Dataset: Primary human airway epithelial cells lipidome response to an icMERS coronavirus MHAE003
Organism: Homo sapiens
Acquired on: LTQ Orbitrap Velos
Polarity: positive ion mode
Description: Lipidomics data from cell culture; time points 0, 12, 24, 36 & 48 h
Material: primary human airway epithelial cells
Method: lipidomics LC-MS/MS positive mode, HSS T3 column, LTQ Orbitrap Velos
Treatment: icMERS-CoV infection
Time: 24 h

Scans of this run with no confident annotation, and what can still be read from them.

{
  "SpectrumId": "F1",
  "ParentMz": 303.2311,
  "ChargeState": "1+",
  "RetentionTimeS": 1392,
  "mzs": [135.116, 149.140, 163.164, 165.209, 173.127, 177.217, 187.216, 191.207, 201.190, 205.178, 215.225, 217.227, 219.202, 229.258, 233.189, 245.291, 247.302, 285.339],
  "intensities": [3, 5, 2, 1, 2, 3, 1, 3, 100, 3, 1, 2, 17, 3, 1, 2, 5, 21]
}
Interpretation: Tentative composition C20H31O2+. A better scan would help confirm this. Some main peaks are unassigned, so the spectrum may be mixed.

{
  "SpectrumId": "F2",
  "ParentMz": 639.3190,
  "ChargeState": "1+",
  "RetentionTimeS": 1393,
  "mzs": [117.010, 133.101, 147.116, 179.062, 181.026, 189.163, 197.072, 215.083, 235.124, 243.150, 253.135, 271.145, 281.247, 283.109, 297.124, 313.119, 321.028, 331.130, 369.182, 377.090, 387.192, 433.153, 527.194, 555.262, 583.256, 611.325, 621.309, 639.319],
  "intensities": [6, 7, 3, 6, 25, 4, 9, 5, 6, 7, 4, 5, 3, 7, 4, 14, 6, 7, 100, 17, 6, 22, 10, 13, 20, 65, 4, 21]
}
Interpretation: Neutral losses: CO to 611.325, C4H8 to 583.256. By mass alone: 133.101 C10H13+.

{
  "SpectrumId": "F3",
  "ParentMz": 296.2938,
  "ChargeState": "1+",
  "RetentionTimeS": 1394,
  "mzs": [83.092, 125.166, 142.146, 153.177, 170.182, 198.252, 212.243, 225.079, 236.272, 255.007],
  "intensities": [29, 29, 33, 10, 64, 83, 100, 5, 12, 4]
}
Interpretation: The ion is C19H38NO+. A better scan would help confirm this. Some main peaks are unassigned, so the spectrum may be mixed.

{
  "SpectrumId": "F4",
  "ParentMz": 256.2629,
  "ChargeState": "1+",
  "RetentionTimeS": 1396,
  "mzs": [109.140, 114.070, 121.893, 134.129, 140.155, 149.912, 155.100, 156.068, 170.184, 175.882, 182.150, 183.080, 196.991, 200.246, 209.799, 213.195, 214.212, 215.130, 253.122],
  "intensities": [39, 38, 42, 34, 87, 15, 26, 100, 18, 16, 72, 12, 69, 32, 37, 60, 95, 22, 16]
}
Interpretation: The ion is C16H34NO+. A better scan would help confirm this. Some main peaks are unassigned, so the spectrum may be mixed.

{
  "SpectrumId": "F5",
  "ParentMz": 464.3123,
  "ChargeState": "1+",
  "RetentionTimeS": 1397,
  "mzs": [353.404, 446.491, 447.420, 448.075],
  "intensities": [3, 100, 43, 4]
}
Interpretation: The ion is C23H47NO6P+. A better scan would help confirm this. Some main peaks are unassigned, so the spectrum may be mixed.

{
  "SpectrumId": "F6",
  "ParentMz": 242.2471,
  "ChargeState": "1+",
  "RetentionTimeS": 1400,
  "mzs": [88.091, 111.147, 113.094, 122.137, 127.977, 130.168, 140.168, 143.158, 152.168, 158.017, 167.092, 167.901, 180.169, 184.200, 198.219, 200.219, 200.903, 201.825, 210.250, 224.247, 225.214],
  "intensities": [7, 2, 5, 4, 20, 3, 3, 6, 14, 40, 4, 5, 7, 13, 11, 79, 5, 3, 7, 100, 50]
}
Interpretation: Tentative composition C15H32NO+. A better scan would help confirm this. Some main peaks are unassigned, so the spectrum may be mixed.

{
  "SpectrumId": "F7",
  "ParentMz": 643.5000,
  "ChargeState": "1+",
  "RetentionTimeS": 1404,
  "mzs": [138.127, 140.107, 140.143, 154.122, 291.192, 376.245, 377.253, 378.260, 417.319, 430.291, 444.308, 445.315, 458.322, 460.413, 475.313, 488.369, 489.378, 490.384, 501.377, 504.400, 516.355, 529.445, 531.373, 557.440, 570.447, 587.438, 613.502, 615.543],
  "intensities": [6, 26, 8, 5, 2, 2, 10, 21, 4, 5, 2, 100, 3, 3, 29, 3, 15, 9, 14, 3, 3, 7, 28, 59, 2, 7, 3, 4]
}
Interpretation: Likely inorganic or metal-containing ion. A better scan would help confirm this.

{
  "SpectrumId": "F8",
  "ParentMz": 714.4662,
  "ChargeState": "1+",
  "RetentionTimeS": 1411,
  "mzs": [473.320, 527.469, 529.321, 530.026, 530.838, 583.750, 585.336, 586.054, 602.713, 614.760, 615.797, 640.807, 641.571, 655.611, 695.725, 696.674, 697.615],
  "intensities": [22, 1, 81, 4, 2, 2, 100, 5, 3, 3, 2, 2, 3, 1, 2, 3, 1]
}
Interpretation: [M+NH4]+ of C40H60N2O8, probably Antioxidant 697, CC(C)(C)c1cc(CCC(=O)OCCNC(=O)C(=O)NCCOC(=O)CCc2cc(C(C)(C)C)c(O)c(C(C)(C)C)c2)cc(C(C)(C)C)c1O. Likely class: Carboxylic acids and derivatives. A better scan would help confirm this.
Structure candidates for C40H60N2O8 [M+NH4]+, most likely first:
Antioxidant 697, CC(C)(C)c1cc(CCC(=O)OCCNC(=O)C(=O)NCCOC(=O)CCc2cc(C(C)(C)C)c(O)c(C(C)(C)C)c2)cc(C(C)(C)C)c1O, p=0.80
none of these, p=0.20

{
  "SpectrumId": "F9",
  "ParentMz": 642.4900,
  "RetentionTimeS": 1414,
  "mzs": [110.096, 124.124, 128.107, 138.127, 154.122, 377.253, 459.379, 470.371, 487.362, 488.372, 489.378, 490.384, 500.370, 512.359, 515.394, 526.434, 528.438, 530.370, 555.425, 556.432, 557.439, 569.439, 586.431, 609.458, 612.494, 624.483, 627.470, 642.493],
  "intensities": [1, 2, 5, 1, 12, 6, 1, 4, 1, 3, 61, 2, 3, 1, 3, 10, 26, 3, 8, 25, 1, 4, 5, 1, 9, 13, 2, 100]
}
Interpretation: Candidate ion formulas, none certain: C36H68NO8+, score 0.83. Top candidate: [M+H]+ of C36H67NO8. Neutral losses: H2O to 624.483.

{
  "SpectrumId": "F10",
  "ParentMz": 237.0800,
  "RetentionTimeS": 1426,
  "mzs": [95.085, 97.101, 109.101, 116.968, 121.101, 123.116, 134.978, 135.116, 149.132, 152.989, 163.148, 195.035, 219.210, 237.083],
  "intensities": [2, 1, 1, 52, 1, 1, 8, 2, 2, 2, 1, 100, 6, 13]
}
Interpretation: Probably not a sample metabolite as such: calcium adduct ion, CaC8H21O3S+.

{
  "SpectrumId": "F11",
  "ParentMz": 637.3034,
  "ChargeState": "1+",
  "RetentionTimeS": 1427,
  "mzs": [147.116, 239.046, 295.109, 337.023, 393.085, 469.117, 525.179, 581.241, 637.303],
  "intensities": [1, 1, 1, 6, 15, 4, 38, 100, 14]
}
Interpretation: Tentative composition C33H51O8P2+. This ion alone may not settle the call.

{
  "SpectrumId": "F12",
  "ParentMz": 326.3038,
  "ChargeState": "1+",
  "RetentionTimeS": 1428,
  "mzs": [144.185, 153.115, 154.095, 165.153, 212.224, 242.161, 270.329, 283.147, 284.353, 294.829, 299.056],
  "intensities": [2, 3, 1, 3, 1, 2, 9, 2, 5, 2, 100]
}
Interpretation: Tentative composition C20H40NO2+. Some main peaks are unassigned, so the spectrum may be mixed.

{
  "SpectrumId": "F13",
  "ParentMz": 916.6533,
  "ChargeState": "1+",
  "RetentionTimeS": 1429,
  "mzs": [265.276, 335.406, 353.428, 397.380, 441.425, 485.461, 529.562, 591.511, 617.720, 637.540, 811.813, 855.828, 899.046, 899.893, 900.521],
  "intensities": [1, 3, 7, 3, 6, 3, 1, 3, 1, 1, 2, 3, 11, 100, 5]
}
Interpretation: Tentative composition C46H94NO16+. A better scan would help confirm this. Some main peaks are unassigned, so the spectrum may be mixed.

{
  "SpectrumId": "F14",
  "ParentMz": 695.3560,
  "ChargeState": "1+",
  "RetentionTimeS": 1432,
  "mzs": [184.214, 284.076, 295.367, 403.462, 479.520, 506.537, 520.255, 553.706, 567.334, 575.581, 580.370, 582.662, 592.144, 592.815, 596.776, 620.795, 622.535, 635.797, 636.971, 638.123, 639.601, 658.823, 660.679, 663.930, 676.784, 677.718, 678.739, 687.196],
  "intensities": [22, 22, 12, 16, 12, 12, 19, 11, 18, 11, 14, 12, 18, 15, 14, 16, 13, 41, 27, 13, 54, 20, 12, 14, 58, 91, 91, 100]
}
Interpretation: Tentative composition C35H57N2O8P2+. This ion alone may not settle the call. Some main peaks are unassigned, so the spectrum may be mixed.

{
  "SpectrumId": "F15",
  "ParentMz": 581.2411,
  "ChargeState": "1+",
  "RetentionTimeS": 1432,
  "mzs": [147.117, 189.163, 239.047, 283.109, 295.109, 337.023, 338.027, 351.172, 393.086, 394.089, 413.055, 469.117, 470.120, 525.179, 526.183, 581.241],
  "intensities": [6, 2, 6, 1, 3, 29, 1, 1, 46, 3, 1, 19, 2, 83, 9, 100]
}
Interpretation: Neutral losses: C4H8 to 525.179. By mass alone: 147.117 C11H15+.

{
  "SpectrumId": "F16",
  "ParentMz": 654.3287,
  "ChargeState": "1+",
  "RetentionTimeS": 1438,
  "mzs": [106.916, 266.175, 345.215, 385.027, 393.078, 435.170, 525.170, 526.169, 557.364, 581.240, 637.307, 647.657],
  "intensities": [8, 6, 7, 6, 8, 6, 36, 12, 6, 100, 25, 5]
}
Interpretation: Tentative composition C33H54NO8P2+.
Structure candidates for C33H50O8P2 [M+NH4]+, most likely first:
CC(C)(C)c1ccc(OP2(=O)OCC3(CO2)COP(=O)(Oc2ccc(C(C)(C)C)cc2C(C)(C)C)OC3)c(C(C)(C)C)c1, p=0.33
none of these, p=0.67

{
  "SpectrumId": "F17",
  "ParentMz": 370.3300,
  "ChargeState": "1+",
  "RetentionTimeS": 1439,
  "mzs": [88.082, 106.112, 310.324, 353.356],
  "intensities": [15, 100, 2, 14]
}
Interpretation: Tentative composition C22H44NO3+. Some main peaks are unassigned, so the spectrum may be mixed.

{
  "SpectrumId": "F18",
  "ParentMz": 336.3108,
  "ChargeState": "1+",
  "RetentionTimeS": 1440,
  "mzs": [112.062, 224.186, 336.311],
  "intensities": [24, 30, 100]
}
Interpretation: Tentatively CC(C)(C)CC(C)(C)Nc1ncnc(NC(C)(C)CC(C)(C)C)n1 (C19H37N5, [M+H]+).
Structure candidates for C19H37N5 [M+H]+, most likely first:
CC(C)(C)CC(C)(C)Nc1ncnc(NC(C)(C)CC(C)(C)C)n1, p=0.51
2-N,4-N-bis(2-ethylhexyl)-1,3,5-triazine-2,4-diamine, CCCCC(CC)CNc1ncnc(NCC(CC)CCCC)n1, p=0.06
CCC(C)(C)C(C)(C)Nc1ncnc(NC(C)(C)C(C)(C)CC)n1, p=0.03
none of these, p=0.40

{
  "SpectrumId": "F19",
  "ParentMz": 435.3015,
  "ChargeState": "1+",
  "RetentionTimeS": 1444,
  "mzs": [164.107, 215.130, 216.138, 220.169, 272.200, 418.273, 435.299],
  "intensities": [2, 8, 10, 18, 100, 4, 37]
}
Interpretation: Likely formula C28H38N2O2 ([M+H]+, ion C28H39N2O2+).
